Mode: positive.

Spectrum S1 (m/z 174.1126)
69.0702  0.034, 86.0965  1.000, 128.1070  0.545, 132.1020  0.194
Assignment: [M+H]+ of C8H15NO3; a weak lead is N-acetyl-l-leucine, CC(=O)NC(CC(C)C)C(=O)O or something close to it. Class: Carboxylic acids and derivatives. Estimated probability 0.64. RT 228 s.
Ranked candidates for C8H15NO3 [M+H]+: N-acetyl-l-leucine, CC(=O)NC(CC(C)C)C(=O)O (64%) | N-Acetyl-allo-isoleucine, CCC(C)C(NC(C)=O)C(=O)O (6%) | N-acetyl-d-norleucine, CCCCC(NC(C)=O)C(=O)O (6%) | not listed (24%)
Peak formulas, by exact mass: m/z 86.0965 C5H12N+ | m/z 128.1070 C7H14NO+ | m/z 132.1020 C6H14NO2+

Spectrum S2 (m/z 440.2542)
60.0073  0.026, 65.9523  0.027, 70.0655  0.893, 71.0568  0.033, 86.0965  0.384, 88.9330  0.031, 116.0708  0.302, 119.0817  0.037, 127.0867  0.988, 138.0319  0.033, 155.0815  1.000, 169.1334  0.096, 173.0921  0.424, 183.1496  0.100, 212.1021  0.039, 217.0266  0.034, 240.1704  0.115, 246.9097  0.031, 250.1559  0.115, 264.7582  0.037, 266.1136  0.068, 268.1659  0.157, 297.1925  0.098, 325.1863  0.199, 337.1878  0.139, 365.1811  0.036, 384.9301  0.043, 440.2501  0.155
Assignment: Small ions: 173.0921 C7H13N2O3+, 169.1334 C9H17N2O+, 155.0815 C7H11N2O2+, 127.0867 C6H11N2O+, 116.0708 C5H10NO2+, 86.0965 C5H12N+, 70.0655 C4H8N+. RT 172 s.

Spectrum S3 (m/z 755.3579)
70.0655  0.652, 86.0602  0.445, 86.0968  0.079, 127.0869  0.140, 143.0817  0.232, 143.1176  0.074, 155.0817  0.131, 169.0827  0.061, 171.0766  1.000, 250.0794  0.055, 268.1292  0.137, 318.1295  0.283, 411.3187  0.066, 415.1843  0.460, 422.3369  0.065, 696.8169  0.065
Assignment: Small ions: 171.0766 C7H11N2O3+, 155.0817 C7H11N2O2+, 143.1176 C7H15N2O+, 143.0817 C6H11N2O2+, 127.0869 C6H11N2O+, 86.0968 C5H12N+, 86.0602 C4H8NO+, 70.0655 C4H8N+. RT 198 s.

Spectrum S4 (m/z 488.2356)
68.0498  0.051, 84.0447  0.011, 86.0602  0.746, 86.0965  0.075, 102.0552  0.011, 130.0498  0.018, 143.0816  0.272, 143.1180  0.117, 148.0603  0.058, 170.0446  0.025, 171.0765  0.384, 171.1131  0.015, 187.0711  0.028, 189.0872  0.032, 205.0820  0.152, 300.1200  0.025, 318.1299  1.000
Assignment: [M+H]+ of C20H33N5O9; a weak lead is CC(C)CC(NC(=O)CN)C(=O)N1CC(O)CC1C(=O)NCC(=O)NC(CCC(=O)O)C(=O)O or something close to it. Class: Carboxylic acids and derivatives. Estimated probability 0.52. RT 91 s.
Ranked candidates for C20H33N5O9 [M+H]+: CC(C)CC(NC(=O)CN)C(=O)N1CC(O)CC1C(=O)NCC(=O)NC(CCC(=O)O)C(=O)O (38%) | CCC(C)C(NC(=O)CN)C(=O)N1CC(O)CC1C(=O)NCC(=O)NC(CCC(=O)O)C(=O)O (in silico) (4%) | not listed (58%)
Peak formulas, by exact mass: m/z 68.0498 C4H6N+ | m/z 86.0602 C4H8NO+ | m/z 86.0965 C5H12N+ | m/z 143.0816 C6H11N2O2+ | m/z 143.1180 C7H15N2O+ | m/z 148.0603 C5H10NO4+ | m/z 171.0765 C7H11N2O3+ | m/z 205.0820 C7H13N2O5+ | m/z 318.1299 C12H20N3O7+

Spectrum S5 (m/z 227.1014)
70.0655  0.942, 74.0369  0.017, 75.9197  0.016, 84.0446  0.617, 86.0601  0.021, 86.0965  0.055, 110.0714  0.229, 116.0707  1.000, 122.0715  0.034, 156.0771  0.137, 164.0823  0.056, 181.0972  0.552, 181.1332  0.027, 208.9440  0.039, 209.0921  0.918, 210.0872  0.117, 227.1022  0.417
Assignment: C10H15N2O4+; most likely C10H14N2O4 as [M+H]+. No structure assigned. Class: Carboxylic acids and derivatives. Estimated probability 0.78. RT 85 s.
Peak formulas, by exact mass: m/z 70.0655 C4H8N+ | m/z 84.0446 C4H6NO+ | m/z 86.0965 C5H12N+ | m/z 116.0707 C5H10NO2+ | m/z 181.0972 C9H13N2O2+ | m/z 209.0921 C10H13N2O3+ | m/z 227.1022 C10H15N2O4+ precursor

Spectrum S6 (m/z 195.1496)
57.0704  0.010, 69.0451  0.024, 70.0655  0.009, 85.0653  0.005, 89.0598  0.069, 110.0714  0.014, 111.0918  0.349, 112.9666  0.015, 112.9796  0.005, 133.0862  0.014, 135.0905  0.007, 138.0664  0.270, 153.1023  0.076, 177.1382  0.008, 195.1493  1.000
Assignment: Best ion formula, uncertain: C11H19N2O+. Estimated probability 0.84. RT 324 s.
Peak formulas, by exact mass: m/z 69.0451 C3H5N2+ | m/z 111.0918 C6H11N2+ | m/z 153.1023 C8H13N2O+ | m/z 195.1493 C11H19N2O+ precursor

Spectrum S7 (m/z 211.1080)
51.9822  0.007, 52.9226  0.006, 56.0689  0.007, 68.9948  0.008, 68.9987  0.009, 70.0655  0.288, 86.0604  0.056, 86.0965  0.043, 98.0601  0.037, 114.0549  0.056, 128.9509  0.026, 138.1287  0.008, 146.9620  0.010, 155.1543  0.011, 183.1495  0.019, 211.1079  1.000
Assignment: [M+H]+ of C10H14N2O3; a weak lead is Cyclic-Pro-hyp, O=C1C2CC(O)CN2C(=O)C2CCCN12 or something close to it. Class: Carboxylic acids and derivatives. Estimated probability 0.53. RT 76 s.
Ranked candidates for C10H14N2O3 [M+H]+: Cyclic-Pro-hyp, O=C1C2CC(O)CN2C(=O)C2CCCN12 (53%) | not listed (47%)
Peak formulas, by exact mass: m/z 70.0655 C4H8N+ | m/z 86.0604 C4H8NO+ | m/z 86.0965 C5H12N+ | m/z 98.0601 C5H8NO+ | m/z 114.0549 C5H8NO2+ | m/z 211.1079 C10H15N2O3+ precursor

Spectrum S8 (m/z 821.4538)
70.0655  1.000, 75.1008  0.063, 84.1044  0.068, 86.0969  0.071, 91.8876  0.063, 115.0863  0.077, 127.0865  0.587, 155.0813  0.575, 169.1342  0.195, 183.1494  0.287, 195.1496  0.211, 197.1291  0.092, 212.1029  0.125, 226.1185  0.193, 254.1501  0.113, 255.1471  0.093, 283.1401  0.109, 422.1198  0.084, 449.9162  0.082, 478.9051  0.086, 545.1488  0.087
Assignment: Small ions: 169.1342 C9H17N2O+, 155.0813 C7H11N2O2+, 127.0865 C6H11N2O+, 115.0863 C5H11N2O+, 86.0969 C5H12N+, 70.0655 C4H8N+. RT 260 s.

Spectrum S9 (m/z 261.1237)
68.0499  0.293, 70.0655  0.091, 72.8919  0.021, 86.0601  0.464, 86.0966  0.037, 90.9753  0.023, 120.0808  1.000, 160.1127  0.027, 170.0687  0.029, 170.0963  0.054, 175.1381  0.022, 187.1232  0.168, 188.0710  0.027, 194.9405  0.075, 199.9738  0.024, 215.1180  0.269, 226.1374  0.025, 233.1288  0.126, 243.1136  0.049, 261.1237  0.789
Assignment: [M+H]+ of C14H16N2O3; probably cyclo(-L-Phe-D-6-Hyp), O=C1C(Cc2ccccc2)N=C(O)C2(O)CCCN12 or a near isomer. Class: Carboxylic acids and derivatives. Estimated probability 0.73. RT 214 s.
Ranked candidates for C14H16N2O3 [M+H]+: cyclo(Phe-4-Hyp), O=C1C(Cc2ccccc2)N=C(O)C2CC(O)CN12 (30%) | cyclo(-L-Phe-D-6-Hyp), O=C1C(Cc2ccccc2)N=C(O)C2(O)CCCN12 (22%) | O=C1NC(Cc2ccccc2)C(=O)N2CCC(O)C12 (8%) | 3S-hydroxylcyclo(S-Pro-S-Phe), O=C1NC(Cc2ccccc2)C(=O)N2C(O)CCC12 (6%) | not listed (34%)
Peak formulas, by exact mass: m/z 68.0499 C4H6N+ | m/z 70.0655 C4H8N+ | m/z 86.0601 C4H8NO+ | m/z 120.0808 C8H10N+ | m/z 170.0963 C12H12N+ | m/z 187.1232 C12H15N2+ | m/z 215.1180 C13H15N2O+ | m/z 233.1288 C13H17N2O2+ | m/z 243.1136 C14H15N2O2+ | m/z 261.1237 C14H17N2O3+ precursor

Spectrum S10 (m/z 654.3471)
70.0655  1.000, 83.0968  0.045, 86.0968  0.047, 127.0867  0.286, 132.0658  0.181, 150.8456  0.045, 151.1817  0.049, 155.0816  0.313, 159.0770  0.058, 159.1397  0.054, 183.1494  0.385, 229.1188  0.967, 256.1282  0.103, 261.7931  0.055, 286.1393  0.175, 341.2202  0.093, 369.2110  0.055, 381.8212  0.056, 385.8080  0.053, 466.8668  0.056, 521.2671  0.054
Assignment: C29H48N7O10+; most likely C29H47N7O10 as [M+H]+. No structure assigned. Class: Polypeptides. Estimated probability 0.80. RT 187 s.
Peak formulas, by exact mass: m/z 70.0655 C4H8N+ | m/z 86.0968 C5H12N+ | m/z 127.0867 C6H11N2O+ | m/z 132.0658 C5H10NO3+ | m/z 155.0816 C7H11N2O2+ | m/z 159.0770 C6H11N2O3+ | m/z 183.1494 C10H19N2O+ | m/z 229.1188 C10H17N2O4+ | m/z 256.1282 C9H16N6O3+• | m/z 286.1393 C12H20N3O5+

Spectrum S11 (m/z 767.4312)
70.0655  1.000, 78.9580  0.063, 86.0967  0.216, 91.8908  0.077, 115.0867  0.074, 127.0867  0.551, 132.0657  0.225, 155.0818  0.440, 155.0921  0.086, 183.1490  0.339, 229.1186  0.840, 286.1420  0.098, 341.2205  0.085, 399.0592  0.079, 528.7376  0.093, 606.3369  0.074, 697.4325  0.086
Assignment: Small ions: 155.0818 C7H11N2O2+, 132.0657 C5H10NO3+, 127.0867 C6H11N2O+, 115.0867 C5H11N2O+, 86.0967 C5H12N+, 70.0655 C4H8N+. RT 249 s.

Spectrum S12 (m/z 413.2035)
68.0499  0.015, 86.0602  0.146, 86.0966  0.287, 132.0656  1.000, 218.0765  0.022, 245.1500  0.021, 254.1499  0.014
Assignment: C18H29N4O7+; most likely C18H28N4O7 as [M+H]+. No structure assigned. Estimated probability 0.76. RT 226 s.
Peak formulas, by exact mass: m/z 86.0602 C4H8NO+ | m/z 86.0966 C5H12N+ | m/z 132.0656 C5H10NO3+

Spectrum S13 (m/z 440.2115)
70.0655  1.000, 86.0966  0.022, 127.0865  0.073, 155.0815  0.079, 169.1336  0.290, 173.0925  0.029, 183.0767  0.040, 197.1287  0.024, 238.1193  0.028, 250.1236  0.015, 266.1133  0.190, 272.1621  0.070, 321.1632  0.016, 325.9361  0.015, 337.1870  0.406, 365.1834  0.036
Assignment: Small ions: 169.1336 C9H17N2O+, 155.0815 C7H11N2O2+, 127.0865 C6H11N2O+, 70.0655 C4H8N+. RT 182 s.

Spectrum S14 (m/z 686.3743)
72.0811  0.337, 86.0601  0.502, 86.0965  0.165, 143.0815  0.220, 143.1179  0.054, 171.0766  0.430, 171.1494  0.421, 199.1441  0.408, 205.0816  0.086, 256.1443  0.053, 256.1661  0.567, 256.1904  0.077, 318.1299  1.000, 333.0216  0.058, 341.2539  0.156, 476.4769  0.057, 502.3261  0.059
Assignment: C30H52N7O11+; most likely C30H51N7O11 as [M+H]+. No structure assigned. Estimated probability 0.77. RT 243 s.
Peak formulas, by exact mass: m/z 72.0811 C4H10N+ | m/z 86.0601 C4H8NO+ | m/z 86.0965 C5H12N+ | m/z 143.0815 C6H11N2O2+ | m/z 143.1179 C7H15N2O+ | m/z 171.0766 C7H11N2O3+ | m/z 171.1494 C9H19N2O+ | m/z 199.1441 C10H19N2O2+ | m/z 205.0816 C7H13N2O5+ | m/z 256.1443 C15H18N3O+ | m/z 256.1661 C12H22N3O3+ | m/z 256.1904 C14H26NO3+ | m/z 318.1299 C12H20N3O7+

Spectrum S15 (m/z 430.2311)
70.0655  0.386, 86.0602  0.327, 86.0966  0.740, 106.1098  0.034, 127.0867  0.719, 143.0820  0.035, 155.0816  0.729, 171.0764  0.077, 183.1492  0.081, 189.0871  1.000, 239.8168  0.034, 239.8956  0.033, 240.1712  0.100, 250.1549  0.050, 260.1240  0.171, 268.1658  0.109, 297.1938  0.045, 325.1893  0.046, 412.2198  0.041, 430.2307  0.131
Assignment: C18H32N5O7+; most likely C18H31N5O7 as [M+H]+. No structure assigned. Class: Polypeptides. Estimated probability 0.75. RT 77 s.
Ranked candidates for C18H31N5O7 [M+H]+: CC(C)CC(NC(=O)C1CCCN1C(=O)CN)C(=O)NCC(=O)NC(CO)C(=O)O (7%) | CCC(C)C(NC(=O)C1CCCN1C(=O)CN)C(=O)NCC(=O)NC(CO)C(=O)O (4%) | not listed (89%)
Peak formulas, by exact mass: m/z 70.0655 C4H8N+ | m/z 86.0602 C4H8NO+ | m/z 86.0966 C5H12N+ | m/z 127.0867 C6H11N2O+ | m/z 155.0816 C7H11N2O2+ | m/z 171.0764 C7H11N2O3+ | m/z 183.1492 C10H19N2O+ | m/z 189.0871 C7H13N2O4+ | m/z 240.1712 C12H22N3O2+ | m/z 250.1549 C13H20N3O2+ | m/z 260.1240 C10H18N3O5+ | m/z 268.1658 C13H22N3O3+ | m/z 412.2198 C18H30N5O6+ | m/z 430.2307 C18H32N5O7+ precursor

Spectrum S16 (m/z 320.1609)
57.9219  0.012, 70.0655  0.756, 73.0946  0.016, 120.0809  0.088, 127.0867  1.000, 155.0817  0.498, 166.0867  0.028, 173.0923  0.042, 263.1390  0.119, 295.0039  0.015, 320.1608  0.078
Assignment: [M+H]+ of C16H21N3O4; probably Gly-Pro-Phe, NCC(=O)N1CCCC1C(=O)NC(Cc1ccccc1)C(=O)O or a near isomer. Class: Polypeptides. Estimated probability 0.78. RT 176 s.
Ranked candidates for C16H21N3O4 [M+H]+: Gly-Pro-Phe, NCC(=O)N1CCCC1C(=O)NC(Cc1ccccc1)C(=O)O (78%) | not listed (22%)
Peak formulas, by exact mass: m/z 70.0655 C4H8N+ | m/z 120.0809 C8H10N+ | m/z 127.0867 C6H11N2O+ | m/z 155.0817 C7H11N2O2+ | m/z 173.0923 C7H13N2O3+ | m/z 263.1390 C14H19N2O3+ | m/z 320.1608 C16H22N3O4+ precursor

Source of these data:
Organism or sample type: Paenibacillus peoriae
Mass spectrometer: Q Exactive
Study design: Three Paenibacillus species were grown in spent coffee grounds and sampled over an 8-day incubation. Uninoculated coffee grounds and culture medium blanks serve as controls to see how each bacterium changes the coffee metabolome.
Method: C18 positive mode Q Exactive
Extract: methanol-water 4:1
Material: spent coffee grounds
Treatment: inoculated with Paenibacillus
Time: 8 days
Study: Paenibacillus in spent coffee grounds
